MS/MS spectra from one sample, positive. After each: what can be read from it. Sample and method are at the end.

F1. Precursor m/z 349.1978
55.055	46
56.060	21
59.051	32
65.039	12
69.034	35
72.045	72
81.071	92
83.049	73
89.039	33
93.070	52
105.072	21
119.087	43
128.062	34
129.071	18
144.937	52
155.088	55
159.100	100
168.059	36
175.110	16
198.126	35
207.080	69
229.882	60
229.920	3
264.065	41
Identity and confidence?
Low-mass fragments fit 129.071 C10H9+, 93.070 C7H9+, 89.039 C7H5+, 83.049 C5H7O+, 69.034 C4H5O+, 65.039 C5H5+. RT 410 s.

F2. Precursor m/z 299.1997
55.054	18	C4H7+
65.039	28	C5H5+
67.055	35	C5H7+
79.056	20
84.959	5
89.037	8
91.055	52	C7H7+
105.069	100	C8H9+
111.005	5
115.055	70	C9H7+
116.059	6
117.071	31	C9H9+
119.085	26	C9H11+
128.062	58	C10H8+•
129.071	80
130.075	11
131.086	33	C10H11+
141.069	56
142.078	22	C11H10+•
143.082	15
152.060	9
153.071	21
154.073	13
155.081	20
166.078	9
167.084	4
169.101	8	C13H13+
183.115	13
Identity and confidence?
The ion is C20H27O2+. This scan alone may not settle the call. RT 412 s.

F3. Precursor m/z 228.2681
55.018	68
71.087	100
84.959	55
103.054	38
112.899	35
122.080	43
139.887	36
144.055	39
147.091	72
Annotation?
Ion formula probably C15H34N+. Some main peaks are unassigned, so the spectrum may be mixed. RT 413 s.

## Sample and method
Source: Tolypocladium inflatum
Mass spectrometer: 6545 Q-TOF LC/MS
Preparation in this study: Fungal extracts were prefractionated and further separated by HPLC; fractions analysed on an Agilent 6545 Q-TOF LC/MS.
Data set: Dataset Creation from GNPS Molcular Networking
